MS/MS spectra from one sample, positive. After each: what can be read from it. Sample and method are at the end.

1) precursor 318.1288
strong (>30%): 157.0774 [C10H9N2+ (loss of C6H11NO2S)] 162.0384 [C9H8NS+ (loss of C7H12N2O2)] 169.0772 [C11H9N2+ (loss of C5H11NO2S)] 176.0532 [C10H10NS+ (loss of C6H10N2O2)] 184.0436 [C8H10NO2S+ (loss of C8H10N2)] 185.0725 [C11H9N2O+ (loss of C5H11NOS)] 186.0383 [C11H8NS+ (loss of C5H12N2O2)] 201.0496 [C11H9N2S+ (loss of C5H11NO2)] 203.0659 [C11H11N2S+ (loss of C5H9NO2)] 213.0673 [C12H9N2O2+ (loss of C4H11NS)] 229.0439 [C12H9N2OS+ (loss of C4H11NO)] 230.0287 [C12H8NO2S+ (loss of C4H12N2)] 247.0548 [C12H11N2O2S+ (loss of C4H9N)]
medium (5-30%): 118.0653 [C8H8N+]
Ion formula probably C16H20N3O2S+. RT 3.5 min.

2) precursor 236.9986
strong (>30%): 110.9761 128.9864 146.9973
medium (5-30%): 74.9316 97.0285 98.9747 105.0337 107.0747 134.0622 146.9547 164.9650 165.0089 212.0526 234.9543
No annotation. RT 2.7 min.

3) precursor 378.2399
strong (>30%): 86.0965 [C5H12N+] 120.0813 [C8H10N+]
medium (5-30%): 70.0658 [C4H8N+] 72.0816 [C4H10N+] 121.0845 149.0636 166.0890 172.1159 185.1664 [C10H21N2O+ (loss of C10H11NO3)] 217.1377 219.1485 263.1400 [C14H19N2O3+ (loss of C6H13NO)] 279.1710 [C15H23N2O3+ (loss of C5H9NO)]
weak (<5%): 129.1041 [C6H13N2O+]
Tentatively Val-Ile-Phe, CCC(C)C(NC(=O)C(N)C(C)C)C(=O)NC(Cc1ccccc1)C(=O)O or a related isomer (C20H31N3O4, [M+H]+). RT 3.5 min.
Ranked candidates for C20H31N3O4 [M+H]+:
  0.19 Val-Leu-Phe, CC(C)CC(NC(=O)C(N)C(C)C)C(=O)NC(Cc1ccccc1)C(=O)O
  0.08 Val-Ile-Phe, CCC(C)C(NC(=O)C(N)C(C)C)C(=O)NC(Cc1ccccc1)C(=O)O
  0.73 none of these

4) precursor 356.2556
strong (>30%): 98.0968 [C6H12N+] 183.1864 [C11H23N2+ (loss of C7H11NO4)]
medium (5-30%): 86.0970 [C5H12N+] 99.0999 155.1191 [C8H15N2O+] 184.1904 186.1523 211.1820 [C12H23N2O+ (loss of C6H11NO3)] 340.2225 [C17H30N3O4+ (loss of CH4)]
weak (<5%): 120.0835 127.1216 243.1693
Ion formula probably C18H34N3O4+. RT 3.6 min.

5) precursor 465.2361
strong (>30%): 86.0968 [C5H12N+] 120.0813 [C8H10N+] 141.0669 [C6H9N2O2+] 166.0866 [C9H12NO2+] 187.0725 [C7H11N2O4+] 201.1248 [C9H17N2O3+] 267.1593
medium (5-30%): 136.0762 [C8H10NO+] 143.1196 [C7H15N2O+] 159.0777 [C6H11N2O3+] 188.0738 223.1313 [C8H19N2O5+] 268.1604 279.1730 [C15H23N2O3+ (loss of C7H10N2O4)]
Likely formula C22H32N4O7 ([M+H]+, ion C22H33N4O7+). RT 3.4 min.

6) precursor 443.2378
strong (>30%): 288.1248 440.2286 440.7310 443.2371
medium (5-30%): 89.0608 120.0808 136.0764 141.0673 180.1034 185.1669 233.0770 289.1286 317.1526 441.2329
By mass alone: 89.0608 C4H9O2+. RT 3.6 min.

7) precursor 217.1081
strong (>30%): 83.0492 [C5H7O+ (loss of C5H10O4)] 111.0446 [C6H7O2+ (loss of C4H10O3)] 155.0709 [C8H11O3+ (loss of C2H6O2)] 173.0822 [C8H13O4+ (loss of C2H4O)]
medium (5-30%): 99.0443 [C5H7O2+ (loss of C5H10O3)] 101.0603 [C5H9O2+ (loss of C5H8O3)] 109.1018 [C8H13+ (loss of C2H4O5)] 113.0607 [C6H9O2+ (loss of C4H8O3)] 127.0776 129.0559 [C6H9O3+ (loss of C4H8O2)] 156.0752 180.1390 198.9967 217.1073 [C10H17O5+ precursor]
Tentatively Lactone G (AA-DEG), O=C1CCCCC(=O)OCCOCCO1 or a related isomer (C10H16O5, [M+H]+). RT 3.0 min.
Ranked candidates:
  0.31 Lactone G (AA-DEG), O=C1CCCCC(=O)OCCOCCO1 as [M+H]+
  0.21 bis(2-hydroxyethyl) hexanedioate, O=C(CCCCC(=O)OCCO)OCCO as [M+H-H2O]+
  0.48 none of these

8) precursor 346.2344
strong (>30%): 187.1457 [C9H19N2O2+ (loss of C7H13NO3)]
medium (5-30%): 74.0604 [C3H8NO+] 86.0969 [C5H12N+] 101.0716 [C4H9N2O+] 120.0809 [C8H10N+] 129.1038 [C6H13N2O+] 142.1231 [C8H16NO+] 143.1194 [C7H15N2O+] 188.1494 249.1254
weak (<5%): 84.0809 [C5H10N+]
Tentatively Thr-Leu-Ile, CCC(C)C(NC(=O)C(CC(C)C)NC(=O)C(N)C(C)O)C(=O)O or a related isomer (C16H31N3O5, [M+H]+). RT 2.9 min.
Ranked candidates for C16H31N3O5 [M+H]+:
  0.10 Thr-Ile-Leu, CCC(C)C(NC(=O)C(N)C(C)O)C(=O)NC(CC(C)C)C(=O)O
  0.08 Thr-Ile-Ile, CCC(C)C(NC(=O)C(NC(=O)C(N)C(C)O)C(C)CC)C(=O)O
  0.05 Thr-Leu-Ile, CCC(C)C(NC(=O)C(CC(C)C)NC(=O)C(N)C(C)O)C(=O)O
  0.04 Thr-Leu-Leu, CC(C)CC(NC(=O)C(CC(C)C)NC(=O)C(N)C(C)O)C(=O)O
  0.73 none of these

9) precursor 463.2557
strong (>30%): 202.1242 [C13H16NO+] 231.1021 [C14H15O3+] 248.1293 [C14H18NO3+] 420.2148 [C21H30N3O6+ (loss of C2H5N)] 446.2309 [C23H32N3O6+ (loss of NH3)]
medium (5-30%): 72.0814 [C4H10N+] 86.0970 [C5H12N+] 136.0766 [C8H10NO+] 183.1139 [C9H15N2O2+] 249.1315 293.1522 [C15H21N2O4+ (loss of C8H14N2O2)] 346.1794 347.1632 [C18H23N2O5+ (loss of C5H12N2O)] 421.2203
Likely formula C23H34N4O6 ([M+H]+, ion C23H35N4O6+). RT 3.2 min.

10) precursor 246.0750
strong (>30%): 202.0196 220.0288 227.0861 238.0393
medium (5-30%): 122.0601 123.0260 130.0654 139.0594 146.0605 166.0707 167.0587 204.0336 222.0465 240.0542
Ion formula probably C11H13NNaO4+. Another ion of the same compound would help confirm this. Some main peaks are unassigned, so the spectrum may be mixed. RT 2.5 min.

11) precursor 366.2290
strong (>30%): 137.0605 [C8H9O2+] 147.0449 [C9H7O2+] 149.0601 [C9H9O2+] 195.1391 [C12H19O2+ (loss of C8H13NO3)] 213.1495 [C12H21O3+ (loss of C8H11NO2)] 303.1598 [C18H23O4+ (loss of C2H9NO)] 313.1809 [C20H25O3+ (loss of 2 H2O + NH3)] 331.1915 [C20H27O4+ (loss of H2O + NH3)] 349.2031 [C20H29O5+ (loss of NH3)] 364.2861
medium (5-30%): 161.0616 [C10H9O2+] 163.0771 [C10H11O2+] 175.0771 [C11H11O2+ (loss of C9H21NO3)] 177.1286 [C12H17O+ (loss of C8H15NO4)]
Likely formula C20H28O5 ([M+NH4]+, ion C20H32NO5+). RT 3.7 min.

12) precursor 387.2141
strong (>30%): 111.0558 [C5H7N2O+] 157.0620 [C6H9N2O3+] 387.2143 [C18H31N2O7+ precursor]
medium (5-30%): 158.0649 341.2064
Ion formula probably C18H31N2O7+. RT 2.7 min.

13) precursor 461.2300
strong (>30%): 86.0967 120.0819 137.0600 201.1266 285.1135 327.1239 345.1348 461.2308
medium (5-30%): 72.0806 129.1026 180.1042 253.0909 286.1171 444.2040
Losses from the precursor: NH3 to 444.2040. Ranked ion formulas (unconfirmed): C24H33N2O7+ (score 0.65, explains 95%). Assuming C24H33N2O7+: peaks explained: 444.2040 C24H30NO7+, 345.1348 C19H21O6+, 327.1239 C19H19O5+, 285.1135 C17H17O4+, 180.1042 C10H14NO2+, 137.0600 C8H9O2+, 129.1026 C6H13N2O+, 120.0819 C8H10N+, 86.0967 C5H12N+, 72.0806 C4H10N+. RT 3.3 min.

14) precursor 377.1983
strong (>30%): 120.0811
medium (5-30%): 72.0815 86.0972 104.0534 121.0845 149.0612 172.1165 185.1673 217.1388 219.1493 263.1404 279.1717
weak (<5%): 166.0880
By mass alone: 120.0811 C8H10N+, 86.0972 C5H12N+, 72.0815 C4H10N+. RT 3.4 min.

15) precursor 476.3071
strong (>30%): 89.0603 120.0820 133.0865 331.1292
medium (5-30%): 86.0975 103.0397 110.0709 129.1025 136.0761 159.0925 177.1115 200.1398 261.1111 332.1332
Ion formula probably C20H46NO11+. RT 3.1 min.

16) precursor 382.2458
strong (>30%): 110.0715 [C5H8N3+] 223.1572 [C11H19N4O+ (loss of C7H13NO3)]
medium (5-30%): 84.0803 [C5H10N+] 86.0963 [C5H12N+] 95.0608 [C5H7N2+] 111.0765 116.0712 [C5H10NO2+] 120.0810 [C8H10N+] 129.1013 136.0757 [C8H10NO+] 173.1310 178.1354 [C10H16N3+] 251.1508 [C12H19N4O2+ (loss of C6H13NO2)] 382.2492 [C18H32N5O4+ precursor]
Tentatively CCC(C)C(NC(=O)C(Cc1cnc[nH]1)NC(=O)C(N)CC(C)C)C(=O)O or a related isomer (C18H31N5O4, [M+H]+). RT 2.4 min.

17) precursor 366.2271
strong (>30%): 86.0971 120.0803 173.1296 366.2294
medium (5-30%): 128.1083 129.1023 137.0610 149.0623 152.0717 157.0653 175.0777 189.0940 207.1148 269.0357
Ion formula C20H32NO5+; adduct and structure open. A better scan would help confirm this. RT 3.2 min.

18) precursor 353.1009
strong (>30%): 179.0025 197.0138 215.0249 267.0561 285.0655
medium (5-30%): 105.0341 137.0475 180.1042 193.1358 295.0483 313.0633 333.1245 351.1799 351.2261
Not annotated. RT 3.7 min.

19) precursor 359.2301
strong (>30%): 86.0971 [C5H12N+] 141.1035 [C7H13N2O+] 155.1191 [C8H15N2O+] 183.1135 [C9H15N2O2+ (loss of C7H16N2O3)] 200.1404 [C9H18N3O2+ (loss of C7H13NO3)]
medium (5-30%): 105.0343 [C7H5O+] 129.1025 [C6H13N2O+] 132.1026 [C6H14NO2+] 138.0925 [C8H12NO+] 166.0860 188.0714 [C11H10NO2+ (loss of C5H21N3O3)] 201.1251 [C9H17N2O3+ (loss of C7H14N2O2)] 214.1086 [C10H16NO4+ (loss of C6H15N3O)] 357.1922
Likely formula C16H30N4O5 ([M+H]+, ion C16H31N4O5+). RT 3.0 min.
Ranked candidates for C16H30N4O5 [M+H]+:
  0.30 Asn-Leu-Leu, CC(C)CC(NC(=O)C(CC(C)C)NC(=O)C(N)CC(N)=O)C(=O)O
  0.70 none of these

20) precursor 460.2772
strong (>30%): 86.0970 [C5H12N+] 147.0770 [C5H11N2O3+] 173.1295 [C8H17N2O2+] 201.1246 [C9H17N2O3+]
medium (5-30%): 84.0803 [C5H10N+] 120.0808 [C8H10N+] 129.1031 [C6H13N2O+] 130.0503 [C5H8NO3+] 136.0761 [C8H10NO+] 174.1328 229.1523 243.1321 [C6H19N4O6+] 260.1619 [C11H22N3O4+] 297.1161
Likely formula C20H37N5O7 ([M+H]+, ion C20H38N5O7+). RT 2.8 min.

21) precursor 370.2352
strong (>30%): 110.0718 [C5H8N3+] 156.0780 [C6H10N3O2+] 324.2302 [C17H30N3O3+ (loss of CH2O2)] 370.2348 [C18H32N3O5+ precursor]
medium (5-30%): 86.0970 [C5H12N+] 95.0604 [C5H7N2+] 111.0753 120.0813 [C8H10N+] 136.0768 [C8H10NO+] 325.2271
weak (<5%): 83.0610 [C4H7N2+] 112.0866 [C5H10N3+] 188.0704 [C11H10NO2+ (loss of C7H22N2O3)] 197.1301 [C10H17N2O2+ (loss of C8H15NO3)]
Ion formula probably C18H32N3O5+. RT 2.9 min.

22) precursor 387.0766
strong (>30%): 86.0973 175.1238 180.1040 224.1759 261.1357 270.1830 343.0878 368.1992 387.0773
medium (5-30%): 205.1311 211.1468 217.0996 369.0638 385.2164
Losses from the precursor: CO2 to 343.0878. By mass alone: 86.0973 C5H12N+. RT 3.7 min.

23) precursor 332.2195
strong (>30%): 86.0972 [C5H12N+] 173.1296 [C8H17N2O2+ (loss of C7H13NO3)]
medium (5-30%): 128.1084 [C7H14NO+] 149.0606 [C9H9O2+ (loss of C6H21N3O3)] 174.1328 231.0555 257.1062 258.1095
weak (<5%): 105.0338 [C7H5O+] 129.1034 [C6H13N2O+] 249.0656
Tentatively Ser-Ile-Leu, CCC(C)C(NC(=O)C(N)CO)C(=O)NC(CC(C)C)C(=O)O or a related isomer (C15H29N3O5, [M+H]+). RT 3.0 min.
Ranked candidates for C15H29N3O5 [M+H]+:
  0.16 Ser-Ile-Ile, CCC(C)C(NC(=O)C(NC(=O)C(N)CO)C(C)CC)C(=O)O
  0.10 Ser-Ile-Leu, CCC(C)C(NC(=O)C(N)CO)C(=O)NC(CC(C)C)C(=O)O
  0.04 Ser-Leu-Leu, CC(C)CC(NC(=O)C(CC(C)C)NC(=O)C(N)CO)C(=O)O
  0.04 Ser-Leu-Ile, CCC(C)C(NC(=O)C(CC(C)C)NC(=O)C(N)CO)C(=O)O
  0.66 none of these

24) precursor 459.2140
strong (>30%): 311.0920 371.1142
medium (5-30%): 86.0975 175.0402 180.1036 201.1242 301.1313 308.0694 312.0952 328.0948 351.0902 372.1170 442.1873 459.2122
Losses from the precursor: NH3 to 442.1873. Ranked ion formulas (unconfirmed): C24H31N2O7+ (score 0.83, explains 81%). Assuming C24H31N2O7+: main product ions: 442.1873 C24H28NO7+, 371.1142 C20H19O7+, 311.0920 C18H15O5+, 301.1313 C14H21O7+, 201.1242 C9H17N2O3+, 180.1036 C10H14NO2+, 175.0402 C10H7O3+, 86.0975 C5H12N+. RT 3.4 min.

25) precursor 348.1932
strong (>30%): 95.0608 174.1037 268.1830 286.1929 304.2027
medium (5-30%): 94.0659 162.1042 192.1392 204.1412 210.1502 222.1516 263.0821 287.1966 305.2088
Losses from the precursor: CO2 to 304.2027. Ranked ion formulas (unconfirmed): C18H26N3O4+ (score 0.82, explains 78%). The first would be C18H25N3O4 as [M+H]+. Assuming C18H26N3O4+: fragments: 304.2027 C17H26N3O2+, 286.1929 C17H24N3O+, 268.1830 C17H22N3+, 222.1516 C13H20NO2+, 210.1502 C12H20NO2+, 192.1392 C12H18NO+, 174.1037 C10H12N3+, 162.1042 C9H12N3+, 95.0608 C5H7N2+, 94.0659 C6H8N+. RT 3.6 min.

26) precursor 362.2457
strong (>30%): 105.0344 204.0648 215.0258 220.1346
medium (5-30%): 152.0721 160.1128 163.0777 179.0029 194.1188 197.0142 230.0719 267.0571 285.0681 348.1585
Ion formula probably C20H32N3O3+. RT 3.7 min.

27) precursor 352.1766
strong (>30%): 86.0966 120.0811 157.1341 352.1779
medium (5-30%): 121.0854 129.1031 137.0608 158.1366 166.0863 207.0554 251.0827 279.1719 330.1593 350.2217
By mass alone: 120.0811 C8H10N+, 86.0966 C5H12N+. RT 3.4 min.

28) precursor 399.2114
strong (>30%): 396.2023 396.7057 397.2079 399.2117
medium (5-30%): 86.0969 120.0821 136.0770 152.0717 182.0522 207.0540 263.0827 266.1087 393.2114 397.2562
By mass alone: 136.0770 C8H10NO+, 120.0821 C8H10N+, 86.0969 C5H12N+. RT 3.5 min.

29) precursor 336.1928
strong (>30%): 86.0971 [C5H12N+] 120.0817 [C8H10N+] 143.1185 [C7H15N2O+ (loss of C10H11NO3)]
medium (5-30%): 121.0854 126.0923 [C7H12NO+] 144.1219 149.0612 [C9H9O2+ (loss of C8H17N3O2)] 151.0405 [C8H7O3+ (loss of C9H19N3O)] 166.0874 [C9H12NO2+ (loss of C8H14N2O2)] 196.0977 [C10H14NO3+ (loss of C7H12N2O)] 207.0541 214.1059 251.0825 313.1417
Tentatively Gly-Leu-Phe, CC(C)CC(NC(=O)CN)C(=O)NC(Cc1ccccc1)C(=O)O or a related isomer (C17H25N3O4, [M+H]+). RT 3.3 min.
Ranked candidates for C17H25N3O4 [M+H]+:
  0.29 Gly-Leu-Phe, CC(C)CC(NC(=O)CN)C(=O)NC(Cc1ccccc1)C(=O)O
  0.03 Gly-Ile-Phe, CCC(C)C(NC(=O)CN)C(=O)NC(Cc1ccccc1)C(=O)O
  0.68 none of these

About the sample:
Organism or sample type: Homo sapiens
Instrument: impact
Material: feces
Method: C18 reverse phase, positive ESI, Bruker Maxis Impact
Extract: methanol-water (1:1)
Clinical group: healthy
Data set: SEED Grants - - Fecal
MassIVE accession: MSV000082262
